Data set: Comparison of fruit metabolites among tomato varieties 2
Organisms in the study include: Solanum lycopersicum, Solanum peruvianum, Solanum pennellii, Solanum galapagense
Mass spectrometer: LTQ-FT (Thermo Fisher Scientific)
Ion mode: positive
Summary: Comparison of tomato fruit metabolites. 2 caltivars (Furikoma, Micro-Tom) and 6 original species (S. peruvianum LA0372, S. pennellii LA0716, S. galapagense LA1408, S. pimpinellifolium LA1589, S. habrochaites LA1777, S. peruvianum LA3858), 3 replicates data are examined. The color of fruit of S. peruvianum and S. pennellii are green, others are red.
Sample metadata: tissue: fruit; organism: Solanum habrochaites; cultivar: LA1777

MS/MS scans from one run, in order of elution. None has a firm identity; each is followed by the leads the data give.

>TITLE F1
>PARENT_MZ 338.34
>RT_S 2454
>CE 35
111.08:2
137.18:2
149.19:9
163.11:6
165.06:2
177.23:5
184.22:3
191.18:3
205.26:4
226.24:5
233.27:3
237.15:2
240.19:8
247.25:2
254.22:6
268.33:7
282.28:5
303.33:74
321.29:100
Best ion formula, uncertain: C22H44NO+. A better scan would help confirm this.

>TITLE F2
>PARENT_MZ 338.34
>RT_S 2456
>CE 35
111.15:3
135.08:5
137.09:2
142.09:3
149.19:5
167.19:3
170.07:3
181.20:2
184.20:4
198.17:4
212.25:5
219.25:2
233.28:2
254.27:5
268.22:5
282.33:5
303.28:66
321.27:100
Best ion formula, uncertain: C22H44NO+. A better scan would help confirm this.

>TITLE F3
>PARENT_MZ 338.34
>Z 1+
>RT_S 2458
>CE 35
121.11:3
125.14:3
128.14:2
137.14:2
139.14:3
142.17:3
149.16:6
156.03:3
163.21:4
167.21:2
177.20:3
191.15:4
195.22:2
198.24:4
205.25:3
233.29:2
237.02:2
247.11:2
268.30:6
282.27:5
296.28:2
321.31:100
Composition C22H44NO+; not identified further. A better scan would help confirm this.

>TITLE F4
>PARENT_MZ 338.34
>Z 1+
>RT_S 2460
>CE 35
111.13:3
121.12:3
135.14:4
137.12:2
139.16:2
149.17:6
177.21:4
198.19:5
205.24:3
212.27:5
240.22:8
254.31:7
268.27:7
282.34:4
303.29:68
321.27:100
Best ion formula, uncertain: C22H44NO+. A better scan would help confirm this.

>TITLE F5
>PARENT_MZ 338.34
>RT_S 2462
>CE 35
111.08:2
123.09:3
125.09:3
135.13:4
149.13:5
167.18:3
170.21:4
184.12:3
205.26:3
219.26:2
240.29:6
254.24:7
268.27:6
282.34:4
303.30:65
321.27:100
Best ion formula, uncertain: C22H44NO+. A better scan would help confirm this.

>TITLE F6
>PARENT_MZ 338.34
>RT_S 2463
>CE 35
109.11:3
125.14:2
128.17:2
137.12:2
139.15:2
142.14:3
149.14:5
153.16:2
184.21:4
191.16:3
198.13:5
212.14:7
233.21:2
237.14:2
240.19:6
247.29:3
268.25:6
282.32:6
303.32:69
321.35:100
Best ion formula, uncertain: C22H44NO+. A better scan would help confirm this.

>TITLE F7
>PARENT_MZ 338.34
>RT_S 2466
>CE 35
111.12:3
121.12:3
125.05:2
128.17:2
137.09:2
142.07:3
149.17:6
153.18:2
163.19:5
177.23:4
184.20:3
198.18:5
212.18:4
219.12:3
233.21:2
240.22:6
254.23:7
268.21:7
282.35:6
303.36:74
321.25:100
Composition C22H44NO+; not identified further. A better scan would help confirm this.

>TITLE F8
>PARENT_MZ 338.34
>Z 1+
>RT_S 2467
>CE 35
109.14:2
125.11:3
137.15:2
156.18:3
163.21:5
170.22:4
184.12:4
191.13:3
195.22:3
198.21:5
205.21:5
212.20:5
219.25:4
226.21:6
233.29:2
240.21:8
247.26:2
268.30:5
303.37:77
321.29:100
Composition C22H44NO+; not identified further. A better scan would help confirm this.

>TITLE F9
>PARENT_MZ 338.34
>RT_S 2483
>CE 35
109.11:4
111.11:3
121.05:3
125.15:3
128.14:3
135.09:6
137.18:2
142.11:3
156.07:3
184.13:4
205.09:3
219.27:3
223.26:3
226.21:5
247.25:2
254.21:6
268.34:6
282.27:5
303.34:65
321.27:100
Composition C22H44NO+; not identified further. A better scan would help confirm this.

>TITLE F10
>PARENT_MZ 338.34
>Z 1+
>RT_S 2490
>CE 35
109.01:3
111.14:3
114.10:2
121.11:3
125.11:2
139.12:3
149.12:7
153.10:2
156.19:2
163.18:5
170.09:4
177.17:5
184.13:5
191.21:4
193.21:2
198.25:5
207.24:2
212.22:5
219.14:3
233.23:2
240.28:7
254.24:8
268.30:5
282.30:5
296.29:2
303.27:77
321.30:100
Composition C22H44NO+; not identified further. A better scan would help confirm this.

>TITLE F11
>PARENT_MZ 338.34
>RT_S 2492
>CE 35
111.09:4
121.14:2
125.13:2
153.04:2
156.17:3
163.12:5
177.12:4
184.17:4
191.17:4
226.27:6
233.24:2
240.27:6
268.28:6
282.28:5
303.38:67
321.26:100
Composition C22H44NO+; not identified further. A better scan would help confirm this.

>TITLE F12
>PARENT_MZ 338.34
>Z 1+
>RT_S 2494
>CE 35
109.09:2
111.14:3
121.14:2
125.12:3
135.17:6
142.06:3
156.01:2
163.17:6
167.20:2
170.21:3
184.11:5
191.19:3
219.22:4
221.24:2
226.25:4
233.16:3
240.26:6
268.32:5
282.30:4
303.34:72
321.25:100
Composition C22H44NO+; not identified further. A better scan would help confirm this.

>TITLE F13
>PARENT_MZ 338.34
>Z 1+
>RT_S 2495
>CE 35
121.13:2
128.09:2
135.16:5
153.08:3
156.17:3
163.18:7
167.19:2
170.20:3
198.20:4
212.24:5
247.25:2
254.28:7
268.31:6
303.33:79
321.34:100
Composition C22H44NO+; not identified further. A better scan would help confirm this. Estimated probability 0.98.

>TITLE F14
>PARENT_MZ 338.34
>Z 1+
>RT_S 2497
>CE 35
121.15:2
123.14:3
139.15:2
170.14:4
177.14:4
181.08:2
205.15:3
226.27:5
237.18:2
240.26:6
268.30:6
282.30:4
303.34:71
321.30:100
Composition C22H44NO+; not identified further. A better scan would help confirm this.

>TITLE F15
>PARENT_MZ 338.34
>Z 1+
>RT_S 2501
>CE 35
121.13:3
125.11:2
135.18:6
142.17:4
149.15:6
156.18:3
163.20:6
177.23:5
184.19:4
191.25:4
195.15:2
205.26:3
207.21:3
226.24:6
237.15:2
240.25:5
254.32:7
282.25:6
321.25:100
Composition C22H44NO+; not identified further. A better scan would help confirm this.

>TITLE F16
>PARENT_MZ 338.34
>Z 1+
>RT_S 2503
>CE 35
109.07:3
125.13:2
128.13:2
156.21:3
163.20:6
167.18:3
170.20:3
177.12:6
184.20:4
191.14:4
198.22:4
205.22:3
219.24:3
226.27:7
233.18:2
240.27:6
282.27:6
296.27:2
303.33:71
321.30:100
Composition C22H44NO+; not identified further. A better scan would help confirm this.

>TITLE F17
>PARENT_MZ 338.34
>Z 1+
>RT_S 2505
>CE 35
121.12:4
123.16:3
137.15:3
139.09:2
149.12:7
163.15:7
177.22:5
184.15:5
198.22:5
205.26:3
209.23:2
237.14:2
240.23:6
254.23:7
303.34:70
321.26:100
Composition C22H44NO+; not identified further. A better scan would help confirm this.

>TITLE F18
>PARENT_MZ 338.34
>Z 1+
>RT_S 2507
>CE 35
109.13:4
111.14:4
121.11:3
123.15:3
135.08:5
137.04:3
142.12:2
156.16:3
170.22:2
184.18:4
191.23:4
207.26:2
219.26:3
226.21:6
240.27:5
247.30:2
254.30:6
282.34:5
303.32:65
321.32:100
Composition C22H44NO+; not identified further. A better scan would help confirm this. Estimated probability 0.98.

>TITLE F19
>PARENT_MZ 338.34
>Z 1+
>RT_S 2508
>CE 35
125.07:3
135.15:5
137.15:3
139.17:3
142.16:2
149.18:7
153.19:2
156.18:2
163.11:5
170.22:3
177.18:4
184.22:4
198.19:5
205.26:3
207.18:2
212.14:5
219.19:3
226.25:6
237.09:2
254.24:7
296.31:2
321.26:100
Composition C22H44NO+; not identified further. A better scan would help confirm this.
